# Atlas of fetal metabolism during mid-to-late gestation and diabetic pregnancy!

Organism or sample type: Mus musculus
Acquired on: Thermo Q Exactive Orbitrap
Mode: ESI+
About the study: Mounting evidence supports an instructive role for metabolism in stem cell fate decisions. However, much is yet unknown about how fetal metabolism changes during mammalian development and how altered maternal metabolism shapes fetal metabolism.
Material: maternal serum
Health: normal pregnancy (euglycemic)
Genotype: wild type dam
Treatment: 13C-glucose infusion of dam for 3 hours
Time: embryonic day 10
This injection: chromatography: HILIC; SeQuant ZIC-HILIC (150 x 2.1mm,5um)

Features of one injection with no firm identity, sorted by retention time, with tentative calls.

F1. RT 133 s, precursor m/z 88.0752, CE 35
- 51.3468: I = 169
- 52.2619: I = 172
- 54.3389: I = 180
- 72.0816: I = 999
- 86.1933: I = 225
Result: Composition C4H10NO+; not identified further. A better scan would help confirm this.

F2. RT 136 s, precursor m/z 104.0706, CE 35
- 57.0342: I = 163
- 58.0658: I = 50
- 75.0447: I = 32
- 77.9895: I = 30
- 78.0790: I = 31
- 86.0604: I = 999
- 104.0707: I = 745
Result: [M+H]+ of C4H9NO2; a weak lead is 3-aminoisobutanoic acid, CC(CN)C(=O)O or something close to it. Estimated probability 0.70.
Candidates for C4H9NO2 [M+H]+, with the chance of each: 3-aminoisobutanoic acid, CC(CN)C(=O)O: 0.40; none of these: 0.60
Annotated peaks: 57.0342 C3H5O+ loss of CH5NO; 58.0658 C3H8N+ loss of CH2O2; 86.0604 C4H8NO+ loss of H2O; 104.0707 C4H10NO2+ precursor

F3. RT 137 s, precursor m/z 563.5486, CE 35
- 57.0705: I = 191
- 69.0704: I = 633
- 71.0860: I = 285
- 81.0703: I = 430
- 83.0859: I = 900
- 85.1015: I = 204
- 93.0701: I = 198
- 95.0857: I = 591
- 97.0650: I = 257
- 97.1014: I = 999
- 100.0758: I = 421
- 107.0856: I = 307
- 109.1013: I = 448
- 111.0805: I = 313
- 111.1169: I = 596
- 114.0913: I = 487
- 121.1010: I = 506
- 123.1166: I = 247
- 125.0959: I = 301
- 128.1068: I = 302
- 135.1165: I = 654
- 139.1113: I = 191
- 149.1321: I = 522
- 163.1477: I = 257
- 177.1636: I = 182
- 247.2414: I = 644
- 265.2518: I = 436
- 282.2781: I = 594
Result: Composition C36H71N2O2+; not identified further. A better scan would help confirm this. Estimated probability 0.98.
Annotated peaks: 57.0705 C4H9+; 69.0704 C5H9+; 71.0860 C5H11+; 81.0703 C6H9+; 83.0859 C6H11+; 85.1015 C6H13+; 93.0701 C7H9+; 95.0857 C7H11+; 97.0650 C6H9O+; 97.1014 C7H13+; 100.0758 C5H10NO+; 107.0856 C8H11+; 109.1013 C8H13+; 111.0805 C7H11O+; 111.1169 C8H15+; 114.0913 C6H12NO+; 121.1010 C9H13+; 123.1166 C9H15+; 125.0959 C8H13O+; 128.1068 C7H14NO+; 135.1165 C10H15+; 139.1113 C9H15O+; 149.1321 C11H17+; 163.1477 C12H19+; 177.1636 C13H21+; 247.2414 C18H31+; 265.2518 C18H33O+; 282.2781 C18H36NO+

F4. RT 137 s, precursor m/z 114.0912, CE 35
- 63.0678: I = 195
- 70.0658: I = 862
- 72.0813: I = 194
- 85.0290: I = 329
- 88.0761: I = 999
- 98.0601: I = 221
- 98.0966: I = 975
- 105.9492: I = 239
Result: Likely formula C6H11NO ([M+H]+, ion C6H12NO+). Estimated probability 0.71.
Annotated peaks: 70.0658 C4H8N+ loss of C2H4O; 72.0813 C4H10N+ loss of C2H2O; 88.0761 C4H10NO+ loss of C2H2; 98.0601 C5H8NO+ loss of CH4

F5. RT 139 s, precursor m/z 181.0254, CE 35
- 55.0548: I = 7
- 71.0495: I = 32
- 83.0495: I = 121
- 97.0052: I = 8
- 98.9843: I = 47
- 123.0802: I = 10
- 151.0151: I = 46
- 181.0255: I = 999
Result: Likely formula C5H9O5P ([M+H]+, ion C5H10O5P+). Estimated probability 0.70.
Candidates for C5H9O5P [M+H]+, with the chance of each: O=P12OCC(CO)(CO1)CO2: 0.31; O=P1(O)OCC2(COC2)CO1 (in silico): 0.06; none of these: 0.63
Annotated peaks: 55.0548 C4H7+; 71.0495 C4H7O+; 83.0495 C5H7O+ loss of H3PO4; 97.0052 CH6O3P+ loss of C4H4O2; 98.9843 H4O4P+ loss of C5H6O; 151.0151 C4H8O4P+ loss of CH2O; 181.0255 C5H10O5P+ precursor

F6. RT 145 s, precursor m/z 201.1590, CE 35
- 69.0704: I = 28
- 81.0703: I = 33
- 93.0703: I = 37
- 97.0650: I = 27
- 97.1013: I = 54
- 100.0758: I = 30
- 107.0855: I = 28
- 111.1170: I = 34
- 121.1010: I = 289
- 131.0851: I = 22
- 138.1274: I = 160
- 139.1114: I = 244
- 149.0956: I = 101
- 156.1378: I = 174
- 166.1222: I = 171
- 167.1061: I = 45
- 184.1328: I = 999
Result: Tentatively decanediamide, NC(=O)CCCCCCCCC(N)=O (C10H20N2O2, [M+H]+). Likely class: Fatty Acyls. Estimated probability 0.63.
Candidates for C10H20N2O2 [M+H]+, with the chance of each: decanediamide, NC(=O)CCCCCCCCC(N)=O: 0.63; 2-methylnonanediamide, CC(CCCCCCC(N)=O)C(N)=O: 0.03; none of these: 0.34
Annotated peaks: 97.1013 C7H13+; 121.1010 C9H13+ loss of CH8N2O2; 138.1274 C9H16N+ loss of CH5NO2; 139.1114 C9H15O+ loss of CH6N2O; 156.1378 C9H18NO+ loss of CH3NO; 166.1222 C10H16NO+ loss of H2O + NH3; 184.1328 C10H18NO2+ loss of NH3

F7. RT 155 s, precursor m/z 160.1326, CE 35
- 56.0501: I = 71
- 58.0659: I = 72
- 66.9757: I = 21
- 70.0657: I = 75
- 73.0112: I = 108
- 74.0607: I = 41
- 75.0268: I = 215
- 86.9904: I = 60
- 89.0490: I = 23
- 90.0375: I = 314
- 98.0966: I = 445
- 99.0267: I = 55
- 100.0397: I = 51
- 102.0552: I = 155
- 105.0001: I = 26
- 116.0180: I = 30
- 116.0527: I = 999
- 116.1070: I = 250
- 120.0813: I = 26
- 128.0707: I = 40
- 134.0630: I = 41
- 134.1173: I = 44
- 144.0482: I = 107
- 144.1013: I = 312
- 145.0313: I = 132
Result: Composition C8H18NO2+; not identified further. Much of the strong signal is not assigned to this ion.

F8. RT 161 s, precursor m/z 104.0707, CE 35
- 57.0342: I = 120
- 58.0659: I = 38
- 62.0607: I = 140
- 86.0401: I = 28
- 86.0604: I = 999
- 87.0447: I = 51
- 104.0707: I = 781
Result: [M+H]+ of C4H9NO2; a weak lead is 3-aminoisobutanoic acid, CC(CN)C(=O)O or something close to it. Estimated probability 0.69.
Candidates for C4H9NO2 [M+H]+, with the chance of each: 3-aminoisobutanoic acid, CC(CN)C(=O)O: 0.39; none of these: 0.61
Annotated peaks: 57.0342 C3H5O+ loss of CH5NO; 62.0607 C2H8NO+ loss of C2H2O; 86.0604 C4H8NO+ loss of H2O; 87.0447 C4H7O2+ loss of NH3; 104.0707 C4H10NO2+ precursor

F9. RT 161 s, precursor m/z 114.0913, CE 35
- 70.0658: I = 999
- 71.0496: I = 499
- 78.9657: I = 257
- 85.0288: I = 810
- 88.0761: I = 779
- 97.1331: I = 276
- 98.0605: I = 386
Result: Ion formula probably C6H12NO+. Estimated probability 0.81.
Annotated peaks: 70.0658 C4H8N+ loss of C2H4O; 71.0496 C4H7O+ loss of C2H5N; 88.0761 C4H10NO+ loss of C2H2; 98.0605 C5H8NO+ loss of CH4

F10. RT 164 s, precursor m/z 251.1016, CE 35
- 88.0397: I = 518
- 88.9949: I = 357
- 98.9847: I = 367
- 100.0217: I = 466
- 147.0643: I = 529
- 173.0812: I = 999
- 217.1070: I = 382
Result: Likely formula C12H14N2O4 ([M+H]+, ion C12H15N2O4+). A better scan would help confirm this. Estimated probability 0.76.
Candidates for C12H14N2O4 [M+H]+, with the chance of each: 2-acetamido-4-(2-aminophenyl)-4-oxobutanoic acid, CC(=O)NC(CC(=O)c1ccccc1N)C(=O)O: 0.21; 2-acetamido-4-anilino-4-oxobutanoic acid, CC(=O)NC(CC(=O)Nc1ccccc1)C(=O)O: 0.03; 3-acetamido-4-anilino-4-oxobutanoic acid, CC(=O)NC(CC(=O)O)C(=O)Nc1ccccc1: 0.03; none of these: 0.73
Annotated peaks: 88.0397 C3H6NO2+; 147.0643 C6H11O4+; 173.0812 C8H13O4+ loss of C4H2N2

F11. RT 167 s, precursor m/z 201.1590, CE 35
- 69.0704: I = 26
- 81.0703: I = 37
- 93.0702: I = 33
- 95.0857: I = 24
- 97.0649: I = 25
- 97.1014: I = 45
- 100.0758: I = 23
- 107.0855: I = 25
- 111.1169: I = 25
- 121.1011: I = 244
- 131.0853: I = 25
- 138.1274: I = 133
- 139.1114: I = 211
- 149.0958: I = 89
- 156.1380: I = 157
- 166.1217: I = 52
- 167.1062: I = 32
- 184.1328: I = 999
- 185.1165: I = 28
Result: Tentatively decanediamide, NC(=O)CCCCCCCCC(N)=O (C10H20N2O2, [M+H]+). Likely class: Fatty Acyls. Estimated probability 0.63.
Candidates for C10H20N2O2 [M+H]+, with the chance of each: decanediamide, NC(=O)CCCCCCCCC(N)=O: 0.63; 2-methylnonanediamide, CC(CCCCCCC(N)=O)C(N)=O: 0.03; none of these: 0.34
Annotated peaks: 97.1014 C7H13+; 121.1011 C9H13+ loss of CH8N2O2; 138.1274 C9H16N+ loss of CH5NO2; 139.1114 C9H15O+ loss of CH6N2O; 156.1380 C9H18NO+ loss of CH3NO; 166.1217 C10H16NO+ loss of H2O + NH3; 184.1328 C10H18NO2+ loss of NH3

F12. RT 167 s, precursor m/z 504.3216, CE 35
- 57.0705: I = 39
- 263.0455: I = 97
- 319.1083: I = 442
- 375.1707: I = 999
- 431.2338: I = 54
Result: Tentatively CC(C)(C)c1cc2c(c(C(C)(C)C)c1)OP(=O)(O)Oc1c(cc(C(C)(C)C)cc1C(C)(C)C)C2 (C29H43O4P, [M+NH4]+). Estimated probability 0.62.
Candidates for C29H43O4P [M+NH4]+, with the chance of each: CC(C)(C)c1cc2c(c(C(C)(C)C)c1)OP(=O)(O)Oc1c(cc(C(C)(C)C)cc1C(C)(C)C)C2: 0.62; none of these: 0.38
Annotated peaks: 263.0455 C13H12O4P+; 319.1083 C17H20O4P+; 375.1707 C21H28O4P+; 431.2338 C25H36O4P+ loss of C4H11N

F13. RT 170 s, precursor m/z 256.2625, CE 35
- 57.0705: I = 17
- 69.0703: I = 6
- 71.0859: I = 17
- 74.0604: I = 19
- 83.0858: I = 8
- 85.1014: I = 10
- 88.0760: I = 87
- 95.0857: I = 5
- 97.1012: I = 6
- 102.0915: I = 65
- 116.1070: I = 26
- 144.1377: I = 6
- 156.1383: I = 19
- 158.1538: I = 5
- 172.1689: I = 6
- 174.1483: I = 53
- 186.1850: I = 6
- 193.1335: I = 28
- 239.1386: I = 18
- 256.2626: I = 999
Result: Likely Palmitamide, CCCCCCCCCCCCCCCC(N)=O or a close isomer (C16H33NO, [M+H]+). Likely class: Fatty Acyls. Estimated probability 0.88.
Candidates for C16H33NO [M+H]+, with the chance of each: Palmitamide, CCCCCCCCCCCCCCCC(N)=O: 0.88; none of these: 0.12
Annotated peaks: 57.0705 C4H9+; 69.0703 C5H9+; 71.0859 C5H11+; 74.0604 C3H8NO+; 83.0858 C6H11+; 85.1014 C6H13+; 88.0760 C4H10NO+; 95.0857 C7H11+; 97.1012 C7H13+; 102.0915 C5H12NO+; 116.1070 C6H14NO+; 144.1377 C8H18NO+; 156.1383 C9H18NO+; 158.1538 C9H20NO+ loss of C7H14; 172.1689 C10H22NO+ loss of C6H12; 186.1850 C11H24NO+ loss of C5H10; 256.2626 C16H34NO+ precursor

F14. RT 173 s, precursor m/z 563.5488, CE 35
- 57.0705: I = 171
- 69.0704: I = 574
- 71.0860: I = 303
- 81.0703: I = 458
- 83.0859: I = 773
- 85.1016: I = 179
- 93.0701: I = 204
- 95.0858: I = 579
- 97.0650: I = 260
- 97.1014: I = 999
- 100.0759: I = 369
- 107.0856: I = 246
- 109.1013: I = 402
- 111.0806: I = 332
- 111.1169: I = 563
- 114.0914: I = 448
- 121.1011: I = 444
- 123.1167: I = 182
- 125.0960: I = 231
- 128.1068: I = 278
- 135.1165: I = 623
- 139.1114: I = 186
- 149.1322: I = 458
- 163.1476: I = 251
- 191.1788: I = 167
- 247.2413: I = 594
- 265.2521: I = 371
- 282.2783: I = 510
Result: Composition C36H71N2O2+; not identified further. A better scan would help confirm this. Estimated probability 0.98.
Annotated peaks: 57.0705 C4H9+; 69.0704 C5H9+; 71.0860 C5H11+; 81.0703 C6H9+; 83.0859 C6H11+; 85.1016 C6H13+; 93.0701 C7H9+; 95.0858 C7H11+; 97.0650 C6H9O+; 97.1014 C7H13+; 100.0759 C5H10NO+; 107.0856 C8H11+; 109.1013 C8H13+; 111.0806 C7H11O+; 111.1169 C8H15+; 114.0914 C6H12NO+; 121.1011 C9H13+; 123.1167 C9H15+; 125.0960 C8H13O+; 128.1068 C7H14NO+; 135.1165 C10H15+; 139.1114 C9H15O+; 149.1322 C11H17+; 163.1476 C12H19+; 191.1788 C14H23+; 247.2413 C18H31+; 265.2521 C18H33O+; 282.2783 C18H36NO+

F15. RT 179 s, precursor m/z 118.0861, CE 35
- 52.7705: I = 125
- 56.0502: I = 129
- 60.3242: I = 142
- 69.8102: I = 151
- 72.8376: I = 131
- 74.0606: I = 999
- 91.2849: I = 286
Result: Ion formula probably C5H12NO2+. Estimated probability 0.75.
Annotated peaks: 56.0502 C3H6N+ loss of C2H6O2; 74.0606 C3H8NO+ loss of C2H4O

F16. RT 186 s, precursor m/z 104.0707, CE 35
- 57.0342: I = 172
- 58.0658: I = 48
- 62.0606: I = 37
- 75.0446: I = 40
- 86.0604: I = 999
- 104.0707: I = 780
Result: [M+H]+ of C4H9NO2; a weak lead is 3-aminoisobutanoic acid, CC(CN)C(=O)O or something close to it. Estimated probability 0.70.
Candidates for C4H9NO2 [M+H]+, with the chance of each: 3-aminoisobutanoic acid, CC(CN)C(=O)O: 0.40; none of these: 0.60
Annotated peaks: 57.0342 C3H5O+ loss of CH5NO; 58.0658 C3H8N+ loss of CH2O2; 75.0446 C3H7O2+ loss of CH3N; 86.0604 C4H8NO+ loss of H2O; 104.0707 C4H10NO2+ precursor

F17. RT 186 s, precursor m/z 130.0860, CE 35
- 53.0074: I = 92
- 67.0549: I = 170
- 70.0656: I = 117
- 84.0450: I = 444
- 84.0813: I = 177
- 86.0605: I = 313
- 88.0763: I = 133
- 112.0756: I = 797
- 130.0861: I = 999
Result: Likely formula C6H11NO2 ([M+H]+, ion C6H12NO2+). Estimated probability 0.84. The spectrum may be mixed.
Annotated peaks: 67.0549 C5H7+ loss of CH5NO2; 70.0656 C4H8N+ loss of C2H4O2; 84.0450 C4H6NO+ loss of C2H6O; 84.0813 C5H10N+ loss of CH2O2; 86.0605 C4H8NO+ loss of C2H4O; 88.0763 C4H10NO+ loss of C2H2O; 112.0756 C6H10NO+ loss of H2O; 130.0861 C6H12NO2+ precursor

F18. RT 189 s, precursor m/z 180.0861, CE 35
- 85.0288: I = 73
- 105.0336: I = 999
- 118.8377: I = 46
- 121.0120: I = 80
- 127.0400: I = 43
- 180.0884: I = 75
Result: Unassigned. The spectrum may be mixed.

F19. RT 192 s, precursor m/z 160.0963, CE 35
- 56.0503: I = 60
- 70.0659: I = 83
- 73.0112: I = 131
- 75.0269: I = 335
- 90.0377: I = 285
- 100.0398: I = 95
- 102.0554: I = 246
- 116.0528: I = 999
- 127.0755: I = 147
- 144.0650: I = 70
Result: Composition C7H14NO3+; not identified further. A better scan would help confirm this. Much of the strong signal is not assigned to this ion.
